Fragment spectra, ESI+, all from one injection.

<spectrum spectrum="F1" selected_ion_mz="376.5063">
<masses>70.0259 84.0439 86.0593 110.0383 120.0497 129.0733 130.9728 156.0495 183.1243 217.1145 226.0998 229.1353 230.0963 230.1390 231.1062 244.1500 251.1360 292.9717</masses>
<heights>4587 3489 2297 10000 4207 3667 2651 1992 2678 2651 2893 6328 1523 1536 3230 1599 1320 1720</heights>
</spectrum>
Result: Likely inorganic or metal-containing ion. This scan alone may not settle the call. Retention time: 175 s.

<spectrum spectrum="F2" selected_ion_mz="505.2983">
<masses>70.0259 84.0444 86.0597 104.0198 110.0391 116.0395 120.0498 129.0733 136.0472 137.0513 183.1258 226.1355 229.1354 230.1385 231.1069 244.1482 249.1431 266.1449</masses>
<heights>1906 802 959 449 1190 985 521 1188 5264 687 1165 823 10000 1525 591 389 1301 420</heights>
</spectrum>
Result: By mass alone: 86.0597 C4H8NO+, 84.0444 C4H6NO+. Retention time: 178 s.

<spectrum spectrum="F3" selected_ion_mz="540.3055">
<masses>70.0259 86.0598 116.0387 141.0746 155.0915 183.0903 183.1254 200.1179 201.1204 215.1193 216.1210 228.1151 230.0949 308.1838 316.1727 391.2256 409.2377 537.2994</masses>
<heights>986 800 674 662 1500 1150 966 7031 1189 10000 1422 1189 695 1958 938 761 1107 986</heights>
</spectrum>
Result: By mass alone: 86.0598 C4H8NO+. Retention time: 179 s.

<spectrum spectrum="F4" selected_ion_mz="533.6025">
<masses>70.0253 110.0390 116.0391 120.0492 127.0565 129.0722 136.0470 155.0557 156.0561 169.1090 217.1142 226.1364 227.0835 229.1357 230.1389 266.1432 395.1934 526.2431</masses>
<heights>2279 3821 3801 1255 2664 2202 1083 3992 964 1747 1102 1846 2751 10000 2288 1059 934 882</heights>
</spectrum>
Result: No annotation. Retention time: 188 s.

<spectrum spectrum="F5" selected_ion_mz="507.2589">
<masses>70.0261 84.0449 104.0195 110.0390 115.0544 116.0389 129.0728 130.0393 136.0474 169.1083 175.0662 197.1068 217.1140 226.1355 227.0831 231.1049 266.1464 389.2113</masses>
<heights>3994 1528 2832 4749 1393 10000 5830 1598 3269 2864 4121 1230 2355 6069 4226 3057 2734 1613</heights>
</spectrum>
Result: By mass alone: 169.1083 C7H13N4O+, 130.0393 C7H4N3+, 115.0544 C9H7+, 84.0449 C4H6NO+. Possible markers: 84.0449 (glutamate or glutamine fragment). Retention time: 189 s.

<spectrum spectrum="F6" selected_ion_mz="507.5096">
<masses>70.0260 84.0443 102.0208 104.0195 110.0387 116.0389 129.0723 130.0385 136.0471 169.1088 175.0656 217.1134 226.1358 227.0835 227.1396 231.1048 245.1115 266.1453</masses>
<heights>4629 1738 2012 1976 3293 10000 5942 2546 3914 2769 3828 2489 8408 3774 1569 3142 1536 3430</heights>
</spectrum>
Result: By mass alone: 84.0443 C4H6NO+. Possible markers: 84.0443 (glutamate or glutamine fragment). Retention time: 195 s.

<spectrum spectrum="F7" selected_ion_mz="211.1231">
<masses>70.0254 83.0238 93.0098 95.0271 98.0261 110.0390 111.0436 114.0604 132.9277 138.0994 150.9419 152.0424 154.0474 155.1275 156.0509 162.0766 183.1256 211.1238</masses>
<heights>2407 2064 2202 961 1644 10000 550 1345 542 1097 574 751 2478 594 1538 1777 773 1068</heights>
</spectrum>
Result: No confident match or formula. Retention time: 196 s.

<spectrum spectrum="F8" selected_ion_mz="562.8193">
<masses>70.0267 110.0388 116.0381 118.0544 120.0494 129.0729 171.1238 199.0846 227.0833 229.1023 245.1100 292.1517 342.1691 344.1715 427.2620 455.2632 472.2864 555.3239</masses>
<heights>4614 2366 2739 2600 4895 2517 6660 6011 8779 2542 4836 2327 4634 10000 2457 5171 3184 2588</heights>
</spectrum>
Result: By mass alone: 171.1238 C7H15N4O+. Retention time: 202 s.

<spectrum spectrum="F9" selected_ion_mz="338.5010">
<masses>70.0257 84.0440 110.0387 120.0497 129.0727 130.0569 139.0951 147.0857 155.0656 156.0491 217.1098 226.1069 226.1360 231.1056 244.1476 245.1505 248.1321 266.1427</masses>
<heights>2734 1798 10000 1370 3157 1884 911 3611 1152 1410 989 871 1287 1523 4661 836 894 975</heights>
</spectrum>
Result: By mass alone: 84.0440 C4H6NO+. Possible markers: 84.0440 (glutamate or glutamine fragment). Retention time: 202 s.

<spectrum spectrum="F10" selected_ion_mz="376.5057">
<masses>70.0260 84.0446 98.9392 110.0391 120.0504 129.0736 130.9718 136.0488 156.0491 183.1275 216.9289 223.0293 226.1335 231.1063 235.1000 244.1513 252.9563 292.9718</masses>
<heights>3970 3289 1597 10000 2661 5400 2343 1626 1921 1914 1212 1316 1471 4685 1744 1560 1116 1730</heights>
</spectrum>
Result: Likely inorganic or metal-containing ion. This scan alone may not settle the call. Retention time: 207 s.

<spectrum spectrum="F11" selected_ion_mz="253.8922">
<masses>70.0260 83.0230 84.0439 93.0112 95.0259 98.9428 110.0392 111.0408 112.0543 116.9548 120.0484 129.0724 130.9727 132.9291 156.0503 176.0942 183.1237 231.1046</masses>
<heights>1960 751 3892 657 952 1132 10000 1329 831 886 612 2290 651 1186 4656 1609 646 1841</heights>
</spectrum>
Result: No confident match or formula. Retention time: 207 s.

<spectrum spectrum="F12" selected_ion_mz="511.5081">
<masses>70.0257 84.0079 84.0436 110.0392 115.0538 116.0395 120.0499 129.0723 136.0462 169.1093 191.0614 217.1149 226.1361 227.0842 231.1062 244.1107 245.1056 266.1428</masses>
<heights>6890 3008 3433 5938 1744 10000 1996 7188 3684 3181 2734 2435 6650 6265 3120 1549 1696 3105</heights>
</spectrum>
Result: By mass alone: 115.0538 C9H7+, 84.0436 C4H6NO+, 84.0079 C3H2NO2+. Possible markers: 84.0436 (glutamate or glutamine fragment). Retention time: 212 s.

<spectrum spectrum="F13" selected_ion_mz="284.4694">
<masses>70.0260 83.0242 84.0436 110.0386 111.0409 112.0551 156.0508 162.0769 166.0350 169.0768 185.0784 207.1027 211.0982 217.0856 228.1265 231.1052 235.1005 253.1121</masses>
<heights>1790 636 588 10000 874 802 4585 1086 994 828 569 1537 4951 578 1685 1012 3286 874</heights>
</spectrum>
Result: By mass alone: 84.0436 C4H6NO+, 83.0242 C3H3N2O+. Retention time: 216 s.

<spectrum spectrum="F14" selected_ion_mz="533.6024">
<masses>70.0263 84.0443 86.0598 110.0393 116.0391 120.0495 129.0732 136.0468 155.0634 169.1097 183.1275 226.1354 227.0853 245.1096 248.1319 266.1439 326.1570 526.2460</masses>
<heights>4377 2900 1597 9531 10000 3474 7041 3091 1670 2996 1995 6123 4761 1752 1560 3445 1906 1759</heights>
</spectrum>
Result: By mass alone: 86.0598 C4H8NO+, 84.0443 C4H6NO+. Possible markers: 84.0443 (glutamate or glutamine fragment). Retention time: 218 s.

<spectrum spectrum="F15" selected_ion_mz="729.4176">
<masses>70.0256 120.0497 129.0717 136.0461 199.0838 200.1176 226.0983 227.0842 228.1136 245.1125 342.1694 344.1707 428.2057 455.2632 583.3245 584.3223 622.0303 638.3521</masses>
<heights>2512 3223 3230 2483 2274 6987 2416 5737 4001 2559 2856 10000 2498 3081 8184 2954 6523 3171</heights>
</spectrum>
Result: Losses from the precursor: C3H9NO2 to 638.3521. Retention time: 220 s.

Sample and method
Mass spectrometer: impact HD
This injection: run type: pooled QC
Dataset: Paenibacillus spp with coffee extracts Pilot 1
